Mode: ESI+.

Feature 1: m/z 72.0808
DOMINANT (over 50%) at m/z 55.0545 [C4H7+ (loss of NH3)]	72.0809 [C4H10N+ (precursor)].
MAJOR (15 to 50%) at m/z 55.0375	57.0576.
TRACE (up to 4%) at m/z 53.0389.
Call: Ion formula C4H10N+; adduct and structure open. Estimated probability 1.00. Elutes at 2.3 min.

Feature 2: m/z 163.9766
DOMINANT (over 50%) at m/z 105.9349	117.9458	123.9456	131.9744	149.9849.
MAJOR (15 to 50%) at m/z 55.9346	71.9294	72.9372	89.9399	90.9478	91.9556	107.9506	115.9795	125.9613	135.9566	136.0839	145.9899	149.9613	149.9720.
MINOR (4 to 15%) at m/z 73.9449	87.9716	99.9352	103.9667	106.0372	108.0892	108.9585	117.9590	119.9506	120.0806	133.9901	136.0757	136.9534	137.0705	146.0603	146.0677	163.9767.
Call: Likely inorganic or metal-containing ion. Estimated probability 0.80. Elutes at 2.4 min.

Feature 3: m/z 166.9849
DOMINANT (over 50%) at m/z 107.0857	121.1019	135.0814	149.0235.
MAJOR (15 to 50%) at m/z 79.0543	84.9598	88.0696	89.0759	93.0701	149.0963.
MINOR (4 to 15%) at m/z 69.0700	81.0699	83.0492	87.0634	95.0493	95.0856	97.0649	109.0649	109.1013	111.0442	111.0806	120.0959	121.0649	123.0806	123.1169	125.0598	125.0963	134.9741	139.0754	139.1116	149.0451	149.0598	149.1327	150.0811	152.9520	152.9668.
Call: Unassigned. Elutes at 2.4 min.

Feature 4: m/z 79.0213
DOMINANT (over 50%) at m/z 63.9979	79.0213 [C2H7OS+ (precursor)].
MAJOR (15 to 50%) at m/z 61.0108 [C2H5S+ (loss of H2O)].
MINOR (4 to 15%) at m/z 62.0187.
TRACE (up to 4%) at m/z 62.9901.
Call: C2H6OS, seen as [M+H]+; assigned to Dimethyl sulfoxide, C[S+](C)[O-]. Estimated probability 0.90. Elutes at 2.4 min.
Chance of each structure for C2H6OS [M+H]+: Dimethyl sulfoxide, C[S+](C)[O-] (90%) | other (10%)

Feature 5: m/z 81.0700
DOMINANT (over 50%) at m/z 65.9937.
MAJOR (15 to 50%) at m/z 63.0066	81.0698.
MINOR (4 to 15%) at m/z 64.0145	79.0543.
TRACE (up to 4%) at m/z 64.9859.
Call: Ion formula C6H9+; adduct and structure open. Another ion of the same compound would help confirm this. Elutes at 2.4 min.

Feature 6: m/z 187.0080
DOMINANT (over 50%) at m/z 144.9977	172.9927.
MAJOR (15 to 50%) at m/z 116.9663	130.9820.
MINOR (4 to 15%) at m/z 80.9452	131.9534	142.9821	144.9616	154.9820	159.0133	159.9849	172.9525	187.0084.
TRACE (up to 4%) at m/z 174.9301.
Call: Neutral losses: CH4O to 154.9820, C2H2O to 144.9977. Elutes at 2.4 min.

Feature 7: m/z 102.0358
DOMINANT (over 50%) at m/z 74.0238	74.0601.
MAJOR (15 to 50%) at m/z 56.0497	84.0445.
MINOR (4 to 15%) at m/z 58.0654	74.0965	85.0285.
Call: By mass alone: 56.0497 C3H6N+. Elutes at 2.4 min.

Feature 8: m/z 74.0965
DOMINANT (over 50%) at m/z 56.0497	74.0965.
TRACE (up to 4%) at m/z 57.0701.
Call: Ion formula probably C4H12N+. Possibly formed in the source. Elutes at 2.4 min.

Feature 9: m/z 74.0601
DOMINANT (over 50%) at m/z 56.0497 [C3H6N+ (loss of H2O)].
MAJOR (15 to 50%) at m/z 74.0601 [C3H8NO+ (precursor)].
MINOR (4 to 15%) at m/z 57.0701.
Call: C3H8NO+; most likely C3H7NO as [M+H]+. No structure assigned. Estimated probability 0.92. Elutes at 2.5 min.
Chance of each structure for C3H7NO [M+H]+: Aminoacetone, CC(=O)CN (28%) | other (72%)

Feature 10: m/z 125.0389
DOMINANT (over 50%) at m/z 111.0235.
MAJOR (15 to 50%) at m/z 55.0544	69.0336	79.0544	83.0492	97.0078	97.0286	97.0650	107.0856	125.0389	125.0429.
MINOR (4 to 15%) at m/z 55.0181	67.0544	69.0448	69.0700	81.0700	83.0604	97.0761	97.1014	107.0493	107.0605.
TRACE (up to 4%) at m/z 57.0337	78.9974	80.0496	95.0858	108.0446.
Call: Neutral losses: C2H4 to 97.0078. Elutes at 2.5 min.

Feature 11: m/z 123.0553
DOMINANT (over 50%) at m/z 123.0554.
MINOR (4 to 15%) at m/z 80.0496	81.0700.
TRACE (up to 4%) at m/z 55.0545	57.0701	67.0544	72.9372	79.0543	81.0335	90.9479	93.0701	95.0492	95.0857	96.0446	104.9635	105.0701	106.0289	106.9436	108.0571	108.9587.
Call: Ion formula C6H7N2O+; adduct and structure open. Elutes at 2.5 min.

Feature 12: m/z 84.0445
DOMINANT (over 50%) at m/z 84.0445 [C4H6NO+ (precursor)].
MAJOR (15 to 50%) at m/z 56.0498 [C3H6N+ (loss of CO)].
TRACE (up to 4%) at m/z 53.0025	67.0544.
Call: C4H6NO+; most likely C4H5NO as [M+H]+. No structure assigned. Estimated probability 0.80. Elutes at 2.5 min.

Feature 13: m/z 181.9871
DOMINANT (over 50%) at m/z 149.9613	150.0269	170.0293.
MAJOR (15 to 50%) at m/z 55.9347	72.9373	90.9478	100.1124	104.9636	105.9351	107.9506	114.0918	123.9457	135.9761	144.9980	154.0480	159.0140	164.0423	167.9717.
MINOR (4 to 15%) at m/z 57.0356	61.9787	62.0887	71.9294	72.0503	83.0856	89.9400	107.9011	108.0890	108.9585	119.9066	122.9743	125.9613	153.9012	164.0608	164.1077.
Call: Likely iron adduct ion: FeC3H10O5+. Estimated probability 0.88. Elutes at 2.5 min.

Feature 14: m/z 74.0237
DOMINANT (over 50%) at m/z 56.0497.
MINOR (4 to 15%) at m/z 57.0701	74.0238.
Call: Ion formula C2H4NO2+; adduct and structure open. Possibly formed in the source. Elutes at 2.5 min.

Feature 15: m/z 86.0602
DOMINANT (over 50%) at m/z 86.0602 [C4H8NO+ (precursor)].
MAJOR (15 to 50%) at m/z 58.0654 [C3H8N+ (loss of CO)].
MINOR (4 to 15%) at m/z 69.0336 [C4H5O+ (loss of NH3)].
TRACE (up to 4%) at m/z 68.0496 [C4H6N+ (loss of H2O)]	69.0700.
Call: C4H8NO+; most likely C4H7NO as [M+H]+. No structure assigned. Estimated probability 0.85. Elutes at 2.5 min.
Chance of each structure for C4H7NO [M+H]+: Methacrylamide, C=C(C)C(N)=O (24%) | 3-aminobut-3-en-2-one, C=C(N)C(C)=O (3%) | other (73%)

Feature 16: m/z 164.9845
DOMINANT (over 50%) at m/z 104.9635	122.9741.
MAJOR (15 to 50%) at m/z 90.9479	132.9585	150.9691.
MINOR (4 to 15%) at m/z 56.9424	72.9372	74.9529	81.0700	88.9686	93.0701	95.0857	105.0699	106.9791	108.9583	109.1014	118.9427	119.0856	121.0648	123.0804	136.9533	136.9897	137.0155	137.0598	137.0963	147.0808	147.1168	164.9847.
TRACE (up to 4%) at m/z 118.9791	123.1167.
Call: Likely iron adduct ion: FeC3H9O4+. Estimated probability 0.97. Elutes at 2.5 min.

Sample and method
Acquired on: Q Exactive HF
This injection: extract: solid-phase extraction (HLB disk), acetonitrile/water 10:90; method: LC-HRMS Q Exactive HF, positive mode; material: river surface water; setting: river, Luxembourg monitoring
Study: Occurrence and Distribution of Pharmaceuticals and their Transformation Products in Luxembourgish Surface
